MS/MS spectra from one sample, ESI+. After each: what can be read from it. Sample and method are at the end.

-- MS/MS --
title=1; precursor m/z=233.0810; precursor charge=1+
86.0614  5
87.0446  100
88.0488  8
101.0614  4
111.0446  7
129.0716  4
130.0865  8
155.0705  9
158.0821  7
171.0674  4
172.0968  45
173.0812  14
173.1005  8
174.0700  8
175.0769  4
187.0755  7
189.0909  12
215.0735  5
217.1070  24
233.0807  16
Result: Ion C13H13O4+, likely [M+H]+ of C13H12O4; structure open. RT 2.6 min.
Possible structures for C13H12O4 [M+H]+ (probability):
  O=C1OCC2Cc3cc4c(cc3CC12)OCO4 (0.21)
  5-(1,3-benzodioxol-5-yl)-4-methyl-3-methylideneoxolan-2-one, C=C1C(=O)OC(c2ccc3c(c2)OCO3)C1C (0.03)
  not listed (0.76)
Peak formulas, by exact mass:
  233.0807 = precursor
  189.0909 = C12H13O2+ loss of CO2
  187.0755 = C12H11O2+ loss of CH2O2
  111.0446 = C6H7O2+
  87.0446 = C4H7O2+

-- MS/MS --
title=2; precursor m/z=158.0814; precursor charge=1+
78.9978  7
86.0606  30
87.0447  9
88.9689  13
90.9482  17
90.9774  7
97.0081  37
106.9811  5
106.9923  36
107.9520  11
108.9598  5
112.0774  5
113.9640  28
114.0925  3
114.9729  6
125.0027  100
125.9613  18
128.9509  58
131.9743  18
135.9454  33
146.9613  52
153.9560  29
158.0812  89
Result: The ion is C7H12NO3+. Another ion of the same compound would help confirm this. Some main peaks are unassigned, so the spectrum may be mixed. RT 2.6 min.

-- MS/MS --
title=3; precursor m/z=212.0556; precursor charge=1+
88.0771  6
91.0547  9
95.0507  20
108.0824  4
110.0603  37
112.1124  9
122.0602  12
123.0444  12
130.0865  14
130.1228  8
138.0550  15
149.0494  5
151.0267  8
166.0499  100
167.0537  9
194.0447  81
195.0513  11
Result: [M+H]+ of C9H9NO5, probably DIMBOA, COc1ccc2c(c1)OC(O)C(=O)N2O. RT 2.6 min.
Possible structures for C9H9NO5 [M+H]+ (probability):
  DIMBOA, COc1ccc2c(c1)OC(O)C(=O)N2O (0.78)
  not listed (0.22)
Peak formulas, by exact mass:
  194.0447 = C9H8NO4+ loss of H2O
  166.0499 = C8H8NO3+ loss of CH2O2
  138.0550 = C7H8NO2+ loss of C2H2O3
  123.0444 = C7H7O2+ loss of C2H3NO3
  122.0602 = C7H8NO+ loss of C2H2O4
  110.0603 = C6H8NO+
  91.0547 = C7H7+

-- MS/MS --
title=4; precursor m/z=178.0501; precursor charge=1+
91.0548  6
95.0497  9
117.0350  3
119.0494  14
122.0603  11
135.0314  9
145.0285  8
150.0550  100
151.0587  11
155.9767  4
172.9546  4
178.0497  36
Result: Ion C9H8NO3+, likely [M+H]+ of C9H7NO3; structure open. RT 2.6 min.
Possible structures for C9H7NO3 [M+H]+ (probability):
  5-Methoxyisatin, COc1ccc2c(c1)C(=O)C(=O)N2 (0.18)
  not listed (0.82)
Peak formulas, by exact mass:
  178.0497 = precursor
  150.0550 = C8H8NO2+ loss of CO
  122.0603 = C7H8NO+ loss of C2O2
  119.0494 = C8H7O+ loss of CHNO2
  95.0497 = C6H7O+ loss of C3HNO2
  91.0548 = C7H7+ loss of C2HNO3

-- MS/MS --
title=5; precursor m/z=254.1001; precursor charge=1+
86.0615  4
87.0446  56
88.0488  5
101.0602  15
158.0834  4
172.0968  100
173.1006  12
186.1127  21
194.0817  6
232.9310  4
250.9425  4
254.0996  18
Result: [M+Na]+ of C10H17NO5; best candidate, uncertain: 2-[acetyl(2-acetyloxyethyl)amino]ethyl acetate, CC(=O)OCCN(CCOC(C)=O)C(C)=O. Class: Carboxylic acids and derivatives. RT 2.6 min.
Possible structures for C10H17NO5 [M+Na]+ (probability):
  2-[acetyl(2-acetyloxyethyl)amino]ethyl acetate, CC(=O)OCCN(CCOC(C)=O)C(C)=O (0.64)
  not listed (0.36)
Peak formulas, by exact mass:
  254.0996 = precursor
  194.0817 = C10H12NO3+ loss of H5NaO2
  186.1127 = C9H16NO3+ loss of CHNaO2
  172.0968 = C8H14NO3+ loss of C2H3NaO2
  101.0602 = C5H9O2+
  87.0446 = C4H7O2+

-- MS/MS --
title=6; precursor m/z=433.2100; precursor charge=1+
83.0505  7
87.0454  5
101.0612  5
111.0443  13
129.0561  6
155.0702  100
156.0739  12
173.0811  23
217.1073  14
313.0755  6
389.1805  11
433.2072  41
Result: Small ions: 173.0811 C8H13O4+, 155.0702 C8H11O3+, 111.0443 C6H7O2+. RT 2.6 min.

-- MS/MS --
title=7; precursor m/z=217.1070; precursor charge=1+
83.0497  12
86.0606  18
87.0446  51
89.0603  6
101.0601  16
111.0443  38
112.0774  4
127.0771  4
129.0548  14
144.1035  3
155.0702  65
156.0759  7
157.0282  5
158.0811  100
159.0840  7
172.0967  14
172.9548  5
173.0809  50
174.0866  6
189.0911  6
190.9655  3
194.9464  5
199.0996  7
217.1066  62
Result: The ion is C10H17O5+. A better scan would help confirm this. RT 2.6 min.
Peak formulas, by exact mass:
  217.1066 = precursor
  173.0809 = C8H13O4+ loss of C2H4O
  155.0702 = C8H11O3+ loss of C2H6O2
  129.0548 = C6H9O3+ loss of C4H8O2
  111.0443 = C6H7O2+
  101.0601 = C5H9O2+
  89.0603 = C4H9O2+
  87.0446 = C4H7O2+
  83.0497 = C5H7O+

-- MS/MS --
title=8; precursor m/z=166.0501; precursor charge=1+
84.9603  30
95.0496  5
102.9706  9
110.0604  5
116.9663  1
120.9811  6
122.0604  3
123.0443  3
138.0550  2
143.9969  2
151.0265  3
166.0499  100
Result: The ion is C8H8NO3+. May be an in-source fragment. RT 2.6 min.

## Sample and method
Source: Zea mays
Mass spectrometer: Q-Exactive
Study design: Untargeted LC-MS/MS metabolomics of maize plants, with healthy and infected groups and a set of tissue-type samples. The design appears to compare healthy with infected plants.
Method: Q-Exactive LC-MS/MS
Health: healthy
Dataset: 3D-Maize I
Tags: Maize, Metabolomics, LC-MS/MS
